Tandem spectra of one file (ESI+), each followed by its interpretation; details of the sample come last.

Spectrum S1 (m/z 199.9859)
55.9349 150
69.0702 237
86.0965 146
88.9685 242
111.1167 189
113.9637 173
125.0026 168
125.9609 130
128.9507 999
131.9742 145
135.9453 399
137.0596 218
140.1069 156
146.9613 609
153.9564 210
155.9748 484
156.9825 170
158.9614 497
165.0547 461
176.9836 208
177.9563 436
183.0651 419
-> Reads as inorganic or metal-containing ion. Retention 54 s.

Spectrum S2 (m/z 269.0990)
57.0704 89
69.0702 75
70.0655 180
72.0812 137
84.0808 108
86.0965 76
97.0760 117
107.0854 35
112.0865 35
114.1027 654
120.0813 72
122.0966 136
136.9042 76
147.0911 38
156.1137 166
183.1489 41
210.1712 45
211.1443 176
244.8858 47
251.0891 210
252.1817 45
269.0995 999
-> Mass differences fit H2O to 251.0891. Small ions: 147.0911 C9H11N2+, 107.0854 C8H11+, 97.0760 C5H9N2+, 86.0965 C5H12N+, 84.0808 C5H10N+, 69.0702 C5H9+, 57.0704 C4H9+. Candidate ion formulas, none certain: C9H13N6O4+ (score 0.23, explains 70%). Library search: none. Retention 60 s.

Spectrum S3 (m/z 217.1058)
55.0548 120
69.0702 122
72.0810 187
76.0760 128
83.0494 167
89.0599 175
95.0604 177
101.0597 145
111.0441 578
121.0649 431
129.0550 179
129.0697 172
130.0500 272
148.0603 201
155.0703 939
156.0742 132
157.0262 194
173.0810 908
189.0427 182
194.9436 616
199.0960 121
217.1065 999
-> Tentative composition C9H14N4NaO+. Retention 54 s.

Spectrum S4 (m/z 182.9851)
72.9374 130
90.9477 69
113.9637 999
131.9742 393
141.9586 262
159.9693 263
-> Reads as inorganic or metal-containing ion. Retention 62 s.

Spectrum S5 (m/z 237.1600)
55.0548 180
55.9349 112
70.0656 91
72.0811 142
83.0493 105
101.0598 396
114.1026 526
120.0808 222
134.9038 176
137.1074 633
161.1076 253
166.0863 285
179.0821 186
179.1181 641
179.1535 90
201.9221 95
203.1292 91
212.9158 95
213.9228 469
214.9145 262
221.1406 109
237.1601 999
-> C13H21N2O2+; most likely C13H20N2O2 as [M+H]+. No structure assigned. Retention 60 s.
Peak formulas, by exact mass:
  m/z 237.1601 C13H21N2O2+ (precursor)
  m/z 203.1292 C13H17NO+•
  m/z 179.1535 C11H19N2+ loss of C2H2O2
  m/z 179.1181 C10H15N2O+ loss of C3H6O
  m/z 179.0821 C9H11N2O2+ loss of C4H10
  m/z 166.0863 C9H12NO2+ loss of C4H9N
  m/z 161.1076 C10H13N2+ loss of C3H8O2
  m/z 137.1074 C8H13N2+
  m/z 120.0808 C8H10N+
  m/z 101.0598 C5H9O2+
  m/z 83.0493 C5H7O+
  m/z 72.0811 C4H10N+
  m/z 70.0656 C4H8N+
  m/z 55.0548 C4H7+

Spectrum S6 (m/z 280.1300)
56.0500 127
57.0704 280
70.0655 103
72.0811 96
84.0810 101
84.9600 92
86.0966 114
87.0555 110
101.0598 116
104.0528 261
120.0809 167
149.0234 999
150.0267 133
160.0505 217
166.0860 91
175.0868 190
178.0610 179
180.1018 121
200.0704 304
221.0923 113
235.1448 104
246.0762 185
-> Tentatively asparaginyl-phenylalanine, NC(=O)CC(N)C(=O)NC(Cc1ccccc1)C(=O)O or a related isomer (C13H17N3O4, [M+H]+). Retention 54 s.
Peak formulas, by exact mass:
  m/z 221.0923 C11H13N2O3+ loss of C2H5NO
  m/z 200.0704 C12H10NO2+ loss of CH8N2O2
  m/z 180.1018 C10H14NO2+
  m/z 178.0610 C8H8N3O2+
  m/z 175.0868 C10H11N2O+
  m/z 166.0860 C9H12NO2+
  m/z 160.0505 C8H6N3O+
  m/z 149.0234 C8H5O3+
  m/z 120.0809 C8H10N+
  m/z 101.0598 C5H9O2+
  m/z 87.0555 C3H7N2O+
  m/z 86.0966 C5H12N+
  m/z 84.0810 C5H10N+
  m/z 72.0811 C4H10N+
  m/z 70.0655 C4H8N+
  m/z 57.0704 C4H9+
  m/z 56.0500 C3H6N+
Possible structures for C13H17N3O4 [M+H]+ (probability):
  asparaginyl-phenylalanine, NC(=O)CC(N)C(=O)NC(Cc1ccccc1)C(=O)O 45%
  none of these 55%

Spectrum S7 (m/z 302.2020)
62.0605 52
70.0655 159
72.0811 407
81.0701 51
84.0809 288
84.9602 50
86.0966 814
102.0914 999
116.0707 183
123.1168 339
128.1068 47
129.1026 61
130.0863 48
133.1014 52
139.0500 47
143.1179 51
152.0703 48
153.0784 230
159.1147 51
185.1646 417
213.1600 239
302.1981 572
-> Small ions: 86.0966 C5H12N+, 84.0809 C5H10N+, 81.0701 C6H9+, 72.0811 C4H10N+, 70.0655 C4H8N+, 62.0605 C2H8NO+. Formula: undetermined. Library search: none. Retention 55 s.

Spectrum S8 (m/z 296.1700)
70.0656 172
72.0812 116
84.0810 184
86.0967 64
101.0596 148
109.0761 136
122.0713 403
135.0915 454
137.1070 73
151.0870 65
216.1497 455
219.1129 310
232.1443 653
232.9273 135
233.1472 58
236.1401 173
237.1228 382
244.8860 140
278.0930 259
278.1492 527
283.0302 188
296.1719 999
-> Composition C12H26NO7+; not identified further. A better scan would help confirm this. Much of the strong signal is not assigned to this ion. Retention 57 s.

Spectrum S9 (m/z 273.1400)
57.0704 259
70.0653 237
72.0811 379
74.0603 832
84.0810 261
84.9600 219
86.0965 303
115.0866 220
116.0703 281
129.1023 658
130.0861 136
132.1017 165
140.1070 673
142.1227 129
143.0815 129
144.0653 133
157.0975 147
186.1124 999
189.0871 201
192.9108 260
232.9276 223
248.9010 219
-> Small ions: 116.0703 C5H10NO2+, 84.0810 C5H10N+, 74.0603 C3H8NO+, 72.0811 C4H10N+, 70.0653 C4H8N+, 57.0704 C4H9+. Formula: undetermined. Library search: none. Retention 58 s.

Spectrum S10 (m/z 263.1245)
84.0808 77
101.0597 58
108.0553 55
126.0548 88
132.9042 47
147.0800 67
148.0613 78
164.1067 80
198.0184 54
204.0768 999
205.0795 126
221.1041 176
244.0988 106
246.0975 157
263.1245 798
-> Mass differences fit NH3 to 246.0975. Small ions: 84.0808 C5H10N+. Formula: undetermined. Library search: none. Retention 55 s.

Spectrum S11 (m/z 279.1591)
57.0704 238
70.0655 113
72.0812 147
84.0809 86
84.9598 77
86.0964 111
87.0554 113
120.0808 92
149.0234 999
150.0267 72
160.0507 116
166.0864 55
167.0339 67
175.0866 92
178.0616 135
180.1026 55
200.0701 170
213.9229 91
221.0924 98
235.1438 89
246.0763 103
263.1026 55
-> Small ions: 120.0808 C8H10N+, 87.0554 C3H7N2O+, 86.0964 C5H12N+, 84.0809 C5H10N+, 72.0812 C4H10N+, 70.0655 C4H8N+, 57.0704 C4H9+. Formula: undetermined. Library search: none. Retention 54 s.

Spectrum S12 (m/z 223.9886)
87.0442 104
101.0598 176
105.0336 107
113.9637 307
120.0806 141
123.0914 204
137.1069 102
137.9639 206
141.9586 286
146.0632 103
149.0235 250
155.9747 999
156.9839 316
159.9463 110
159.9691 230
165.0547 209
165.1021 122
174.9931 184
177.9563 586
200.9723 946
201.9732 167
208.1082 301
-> Reads as inorganic or metal-containing ion. Retention 55 s.

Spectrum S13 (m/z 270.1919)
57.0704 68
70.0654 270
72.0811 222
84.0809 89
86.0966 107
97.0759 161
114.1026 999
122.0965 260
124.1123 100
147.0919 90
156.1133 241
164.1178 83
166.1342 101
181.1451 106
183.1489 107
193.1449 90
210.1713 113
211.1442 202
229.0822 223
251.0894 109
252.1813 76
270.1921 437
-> Tentative composition C12H24N5O2+. Retention 58 s.
Peak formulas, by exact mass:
  m/z 270.1921 C12H24N5O2+ (precursor)
  m/z 252.1813 C12H22N5O+ loss of H2O
  m/z 211.1442 C11H19N2O2+ loss of CH5N3
  m/z 210.1713 C10H20N5+ loss of C2H4O2
  m/z 193.1449 C10H17N4+ loss of C2H7NO2
  m/z 183.1489 C10H19N2O+ loss of C2H5N3O
  m/z 181.1451 C9H17N4+ loss of C3H7NO2
  m/z 166.1342 C9H16N3+
  m/z 164.1178 C9H14N3+
  m/z 156.1133 C7H14N3O+
  m/z 147.0919 C9H11N2+
  m/z 124.1123 C8H14N+
  m/z 122.0965 C8H12N+
  m/z 114.1026 C5H12N3+
  m/z 97.0759 C5H9N2+
  m/z 86.0966 C5H12N+
  m/z 84.0809 C5H10N+
  m/z 72.0811 C4H10N+
  m/z 70.0654 C4H8N+
  m/z 57.0704 C4H9+
Possible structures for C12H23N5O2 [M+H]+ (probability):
  cyclo(L-Leu-Arg), CC(C)CC1NC(=O)C(CCCNC(=N)N)NC1=O 10%
  none of these 90%

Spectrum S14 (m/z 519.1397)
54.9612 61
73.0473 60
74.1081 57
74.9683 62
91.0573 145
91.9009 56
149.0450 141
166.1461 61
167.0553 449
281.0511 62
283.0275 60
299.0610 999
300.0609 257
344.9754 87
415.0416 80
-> Reads as siloxane background ion. Retention 58 s.

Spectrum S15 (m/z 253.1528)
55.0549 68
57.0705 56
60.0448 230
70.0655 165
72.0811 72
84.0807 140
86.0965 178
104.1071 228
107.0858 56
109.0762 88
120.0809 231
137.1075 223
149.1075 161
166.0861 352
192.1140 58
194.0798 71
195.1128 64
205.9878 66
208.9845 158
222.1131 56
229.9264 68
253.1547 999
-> Tentative composition C13H21N2O3+. A better scan would help confirm this. Retention 60 s.
Peak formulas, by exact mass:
  m/z 253.1547 C13H21N2O3+ (precursor)
  m/z 222.1131 C12H16NO3+ loss of CH5N
  m/z 195.1128 C10H15N2O2+ loss of C3H6O
  m/z 194.0798 C10H12NO3+ loss of C3H9N
  m/z 192.1140 C12H16O2+•
  m/z 166.0861 C9H12NO2+ loss of C4H9NO
  m/z 149.1075 C9H13N2+
  m/z 137.1075 C8H13N2+
  m/z 120.0809 C8H10N+
  m/z 109.0762 C6H9N2+
  m/z 107.0858 C8H11+
  m/z 104.1071 C5H14NO+
  m/z 86.0965 C5H12N+
  m/z 84.0807 C5H10N+
  m/z 72.0811 C4H10N+
  m/z 70.0655 C4H8N+
  m/z 60.0448 C2H6NO+
  m/z 57.0705 C4H9+
  m/z 55.0549 C4H7+

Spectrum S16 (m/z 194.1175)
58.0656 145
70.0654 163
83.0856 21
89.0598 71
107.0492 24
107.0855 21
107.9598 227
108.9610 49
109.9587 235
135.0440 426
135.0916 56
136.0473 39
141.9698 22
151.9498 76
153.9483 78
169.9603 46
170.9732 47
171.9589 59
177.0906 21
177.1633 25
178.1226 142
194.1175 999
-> C11H16NO2+; most likely C11H15NO2 as [M+H]+. No structure assigned. Retention 58 s.

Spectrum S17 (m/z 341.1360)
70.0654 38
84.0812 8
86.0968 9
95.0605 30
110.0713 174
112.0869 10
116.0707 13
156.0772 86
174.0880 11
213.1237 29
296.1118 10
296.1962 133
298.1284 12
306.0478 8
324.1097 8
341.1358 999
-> Small ions: 116.0707 C5H10NO2+, 95.0605 C5H7N2+, 86.0968 C5H12N+, 70.0654 C4H8N+. Formula: undetermined. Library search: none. Retention 60 s.

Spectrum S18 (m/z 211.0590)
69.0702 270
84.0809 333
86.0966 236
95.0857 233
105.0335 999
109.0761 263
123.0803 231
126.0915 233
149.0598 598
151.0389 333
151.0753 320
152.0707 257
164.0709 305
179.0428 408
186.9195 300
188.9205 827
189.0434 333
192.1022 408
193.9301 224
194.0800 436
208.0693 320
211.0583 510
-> Mass differences fit C2H4O2 to 151.0389. Small ions: 69.0702 C5H9+. Formula: undetermined. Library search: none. Retention 55 s.

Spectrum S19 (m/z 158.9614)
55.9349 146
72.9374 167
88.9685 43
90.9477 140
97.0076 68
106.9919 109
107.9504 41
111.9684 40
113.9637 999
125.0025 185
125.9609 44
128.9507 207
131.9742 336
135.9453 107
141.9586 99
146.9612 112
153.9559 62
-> Reads as inorganic or metal-containing ion. Retention 57 s.

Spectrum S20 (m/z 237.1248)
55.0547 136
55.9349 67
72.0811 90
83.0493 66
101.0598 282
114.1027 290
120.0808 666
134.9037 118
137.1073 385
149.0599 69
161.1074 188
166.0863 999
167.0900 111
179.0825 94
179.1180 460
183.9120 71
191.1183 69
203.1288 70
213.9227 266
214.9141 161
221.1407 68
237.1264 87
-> Tentative composition C12H17N2O3+. Class: Carboxylic acids and derivatives. Retention 62 s.
Peak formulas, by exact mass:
  m/z 191.1183 C11H15N2O+ loss of CH2O2
  m/z 179.1180 C10H15N2O+ loss of C2H2O2
  m/z 179.0825 C9H11N2O2+ loss of C3H6O
  m/z 166.0863 C9H12NO2+ loss of C3H5NO
  m/z 161.1074 C10H13N2+ loss of C2H4O3
  m/z 149.0599 C9H9O2+ loss of C3H8N2O
  m/z 137.1073 C8H13N2+
  m/z 120.0808 C8H10N+
  m/z 101.0598 C5H9O2+
  m/z 83.0493 C5H7O+
  m/z 72.0811 C4H10N+
  m/z 55.0547 C4H7+
Possible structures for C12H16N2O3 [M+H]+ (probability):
  Ala-phe, CC(N)C(=O)NC(Cc1ccccc1)C(=O)O 20%
  beta-Ala-Phe, NCCC(=O)NC(Cc1ccccc1)C(=O)O 9%
  none of these 71%

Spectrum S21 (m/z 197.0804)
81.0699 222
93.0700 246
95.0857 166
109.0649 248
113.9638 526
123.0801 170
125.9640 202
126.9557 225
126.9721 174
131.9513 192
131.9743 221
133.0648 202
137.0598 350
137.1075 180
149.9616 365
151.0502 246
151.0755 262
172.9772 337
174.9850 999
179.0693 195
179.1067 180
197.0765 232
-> Mass differences fit H2O to 179.0693, CH2O2 to 151.0755, C2H4O2 to 137.0598, CH2O2 + H2O to 133.0648. Small ions: 95.0857 C7H11+, 93.0700 C7H9+, 81.0699 C6H9+. Formula: undetermined. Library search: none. Retention 57 s.

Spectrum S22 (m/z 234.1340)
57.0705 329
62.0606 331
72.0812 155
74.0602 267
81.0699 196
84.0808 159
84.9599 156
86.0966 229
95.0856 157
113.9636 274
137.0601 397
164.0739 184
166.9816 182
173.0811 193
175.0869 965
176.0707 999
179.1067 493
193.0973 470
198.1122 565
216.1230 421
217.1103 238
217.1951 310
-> C10H20NO5+; most likely C10H19NO5 as [M+H]+. No structure assigned. Retention 61 s.

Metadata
Species: Rattus norvegicus
Acquired on: Q Exactive
Preparation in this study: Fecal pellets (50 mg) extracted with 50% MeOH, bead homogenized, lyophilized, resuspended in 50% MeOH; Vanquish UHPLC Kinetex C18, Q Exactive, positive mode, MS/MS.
Material: feces
Data set: ONR RatStudy
